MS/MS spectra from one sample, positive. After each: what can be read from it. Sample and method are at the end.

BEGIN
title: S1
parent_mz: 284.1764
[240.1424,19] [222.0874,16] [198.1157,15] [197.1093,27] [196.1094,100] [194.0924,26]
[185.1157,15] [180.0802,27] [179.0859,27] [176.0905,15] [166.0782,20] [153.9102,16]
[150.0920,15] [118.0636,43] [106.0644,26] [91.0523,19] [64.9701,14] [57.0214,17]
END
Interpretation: Ion C17H22N3O+, likely [M+H]+ of C17H21N3O; structure open. A better scan would help confirm this. Eluted at 231 s.
Annotated peaks: 196.1094 C14H14N+; 180.0802 C13H10N+; 179.0859 C14H11+; 150.0920 C9H12NO+; 118.0636 C8H8N+; 106.0644 C7H8N+; 91.0523 C7H7+

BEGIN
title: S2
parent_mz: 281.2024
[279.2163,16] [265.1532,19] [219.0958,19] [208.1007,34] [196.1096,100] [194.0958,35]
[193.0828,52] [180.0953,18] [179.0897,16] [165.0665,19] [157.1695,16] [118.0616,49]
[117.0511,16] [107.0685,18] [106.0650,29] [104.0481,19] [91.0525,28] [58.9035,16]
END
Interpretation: The ion is C19H25N2+. A better scan would help confirm this. Some main peaks are unassigned, so the spectrum may be mixed. Eluted at 231 s.

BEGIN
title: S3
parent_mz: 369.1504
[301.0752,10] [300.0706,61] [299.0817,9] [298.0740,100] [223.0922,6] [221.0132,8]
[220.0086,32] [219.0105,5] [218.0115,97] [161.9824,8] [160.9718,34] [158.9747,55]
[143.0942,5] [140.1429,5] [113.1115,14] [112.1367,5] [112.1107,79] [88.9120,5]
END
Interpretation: [M+H]+ of C19H26Cl2N2O, probably CN(C(=O)Cc1ccc(Cl)c(Cl)c1)C1CCCCC1N1CCCC1. Likely class: Benzene and substituted derivatives. Eluted at 235 s.
Structure candidates for C19H26Cl2N2O [M+H]+, most likely first: CN(C(=O)Cc1ccc(Cl)c(Cl)c1)C1CCCCC1N1CCCC1 (0.90); none of these (0.10)
Annotated peaks: 298.0740 C15H18Cl2NO+ (piece *C1CCCCC1N(C)C(=O)Cc1ccc(Cl)c(Cl)c1); 219.0105 C8H9Cl2N2O+; 218.0115 C9H10Cl2NO+ (piece *N(C)C(=O)Cc1ccc(Cl)c(Cl)c1); 158.9747 C7H5Cl2+ (piece *Cc1ccc(Cl)c(Cl)c1); 140.1429 C9H18N+; 112.1107 C7H14N+

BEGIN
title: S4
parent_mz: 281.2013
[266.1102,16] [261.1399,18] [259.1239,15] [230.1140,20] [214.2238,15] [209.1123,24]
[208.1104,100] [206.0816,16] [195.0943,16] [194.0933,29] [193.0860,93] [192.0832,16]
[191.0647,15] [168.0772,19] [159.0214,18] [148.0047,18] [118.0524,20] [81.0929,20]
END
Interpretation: Tentatively imipramine, CN(C)CCCN1c2ccccc2CCc2ccccc21 (C19H24N2, [M+H]+). Some main peaks are unassigned, so the spectrum may be mixed. Eluted at 235 s.

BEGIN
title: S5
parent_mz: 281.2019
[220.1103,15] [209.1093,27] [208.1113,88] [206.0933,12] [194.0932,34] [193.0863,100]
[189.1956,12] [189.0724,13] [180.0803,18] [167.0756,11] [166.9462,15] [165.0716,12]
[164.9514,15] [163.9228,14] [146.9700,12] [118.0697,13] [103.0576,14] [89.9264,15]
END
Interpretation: Tentatively imipramine, CN(C)CCCN1c2ccccc2CCc2ccccc21 (C19H24N2, [M+H]+). Some main peaks are unassigned, so the spectrum may be mixed. Eluted at 236 s.

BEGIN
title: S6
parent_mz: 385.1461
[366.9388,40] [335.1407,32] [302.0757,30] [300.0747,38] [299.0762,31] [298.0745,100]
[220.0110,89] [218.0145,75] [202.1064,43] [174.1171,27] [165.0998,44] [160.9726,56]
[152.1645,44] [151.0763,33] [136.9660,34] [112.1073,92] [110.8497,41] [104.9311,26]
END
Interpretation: Ion C19H27Cl2N2O2+, likely [M+H]+ of C19H26Cl2N2O2; structure open. Some main peaks are unassigned, so the spectrum may be mixed. Eluted at 248 s.

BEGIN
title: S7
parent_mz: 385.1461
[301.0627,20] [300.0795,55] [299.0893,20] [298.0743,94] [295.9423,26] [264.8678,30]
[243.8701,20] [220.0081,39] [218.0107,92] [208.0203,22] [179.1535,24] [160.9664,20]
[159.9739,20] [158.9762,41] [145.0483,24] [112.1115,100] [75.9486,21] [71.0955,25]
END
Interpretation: Ion C19H27Cl2N2O2+, likely [M+H]+ of C19H26Cl2N2O2; structure open. Eluted at 249 s.
Structure candidates for C19H26Cl2N2O2 [M+H]+, most likely first: CN(C(=O)Cc1ccc(Cl)c(Cl)c1)C1CCCCC1N1CCC(O)C1 (in silico) (0.11); CN(C(=O)Cc1ccc(Cl)c(Cl)c1)C1CCCCC1[N+]1([O-])CCCC1 (in silico) (0.04); none of these (0.85)
Annotated peaks: 298.0743 C15H18Cl2NO+; 218.0107 C9H10Cl2NO+; 179.1535 C11H19N2+; 160.9664 C5H3Cl2N2+; 158.9762 C7H5Cl2+; 112.1115 C7H14N+

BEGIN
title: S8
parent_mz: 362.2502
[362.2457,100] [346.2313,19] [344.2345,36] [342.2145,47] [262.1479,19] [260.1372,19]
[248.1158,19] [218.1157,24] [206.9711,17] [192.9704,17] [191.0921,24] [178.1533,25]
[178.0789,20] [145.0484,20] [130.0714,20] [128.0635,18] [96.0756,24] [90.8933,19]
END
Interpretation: Tentative composition C25H32NO+. Some main peaks are unassigned, so the spectrum may be mixed. Eluted at 255 s.

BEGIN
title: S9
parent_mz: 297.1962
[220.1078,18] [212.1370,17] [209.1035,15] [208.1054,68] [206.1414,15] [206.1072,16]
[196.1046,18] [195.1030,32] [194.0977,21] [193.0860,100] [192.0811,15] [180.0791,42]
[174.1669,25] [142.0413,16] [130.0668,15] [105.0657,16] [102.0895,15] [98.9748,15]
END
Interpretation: Tentative composition C19H25N2O+. Some main peaks are unassigned, so the spectrum may be mixed. Eluted at 256 s.

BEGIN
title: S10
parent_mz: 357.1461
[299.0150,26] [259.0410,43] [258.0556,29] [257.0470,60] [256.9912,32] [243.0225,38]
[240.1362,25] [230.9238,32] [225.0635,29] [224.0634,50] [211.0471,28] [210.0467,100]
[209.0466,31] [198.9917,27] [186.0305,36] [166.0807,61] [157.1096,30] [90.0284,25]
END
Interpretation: Tentatively Methiothepin, CSc1ccc2c(c1)C(N1CCN(C)CC1)Cc1ccccc1S2 (C20H24N2S2, [M+H]+). Eluted at 272 s.

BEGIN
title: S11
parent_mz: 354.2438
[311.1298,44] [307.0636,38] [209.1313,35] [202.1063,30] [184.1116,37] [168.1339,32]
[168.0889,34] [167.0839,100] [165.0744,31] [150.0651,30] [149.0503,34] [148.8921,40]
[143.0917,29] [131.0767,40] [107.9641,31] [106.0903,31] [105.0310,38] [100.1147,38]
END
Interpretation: Tentative composition C23H32NO2+. Some main peaks are unassigned, so the spectrum may be mixed. Eluted at 277 s.

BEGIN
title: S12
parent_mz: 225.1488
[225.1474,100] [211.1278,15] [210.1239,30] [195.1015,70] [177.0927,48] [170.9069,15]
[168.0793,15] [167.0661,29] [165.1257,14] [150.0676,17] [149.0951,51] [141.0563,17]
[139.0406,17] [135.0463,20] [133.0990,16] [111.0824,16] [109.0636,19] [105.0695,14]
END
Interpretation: Tentative composition C13H21O3+. Eluted at 284 s.

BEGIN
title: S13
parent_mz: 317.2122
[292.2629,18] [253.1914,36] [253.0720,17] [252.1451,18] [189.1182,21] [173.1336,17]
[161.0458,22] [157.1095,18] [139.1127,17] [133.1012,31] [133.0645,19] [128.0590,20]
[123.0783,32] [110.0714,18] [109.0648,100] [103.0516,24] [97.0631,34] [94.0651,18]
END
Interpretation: Tentative composition C20H29O3+. Some main peaks are unassigned, so the spectrum may be mixed. Eluted at 301 s.

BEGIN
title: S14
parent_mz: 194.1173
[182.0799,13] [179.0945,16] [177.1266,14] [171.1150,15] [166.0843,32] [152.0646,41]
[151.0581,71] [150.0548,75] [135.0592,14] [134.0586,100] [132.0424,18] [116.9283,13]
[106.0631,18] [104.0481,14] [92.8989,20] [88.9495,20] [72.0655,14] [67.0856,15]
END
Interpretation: Tentatively Ethyl 4-(dimethylamino)benzoate, CCOC(=O)c1ccc(N(C)C)cc1 (C11H15NO2, [M+H]+). Some main peaks are unassigned, so the spectrum may be mixed. Eluted at 307 s.

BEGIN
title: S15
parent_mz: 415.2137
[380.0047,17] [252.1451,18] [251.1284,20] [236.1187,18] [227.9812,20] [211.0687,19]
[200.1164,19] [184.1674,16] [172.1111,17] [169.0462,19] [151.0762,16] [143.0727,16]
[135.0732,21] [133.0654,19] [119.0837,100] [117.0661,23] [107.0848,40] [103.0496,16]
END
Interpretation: Tentatively CC(=O)OCC(=CC(=O)O)CCC1C(C=O)=CC(O)C2C(C)(C)CCCC12C or a related isomer (C22H32O6, [M+Na]+). A better scan would help confirm this. Eluted at 313 s.
Structure candidates for C22H32O6 [M+Na]+, most likely first: CC(=O)OCC(=CC(=O)O)CCC1C(C=O)=CC(O)C2C(C)(C)CCCC12C (0.35); none of these (0.65)
Annotated peaks: 251.1284 C14H19O4+; 169.0462 C6H10NaO4+; 151.0762 C9H11O2+; 133.0654 C9H9O+; 107.0848 C8H11+

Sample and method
Acquired on: maXis
Preparation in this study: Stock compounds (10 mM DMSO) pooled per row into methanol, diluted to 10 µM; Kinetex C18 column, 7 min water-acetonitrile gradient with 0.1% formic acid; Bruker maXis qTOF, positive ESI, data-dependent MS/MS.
Extract: methanol
Dose: 10 µM
Run type: standard
Data set: NIH Pharmacologically Active Library
Accession: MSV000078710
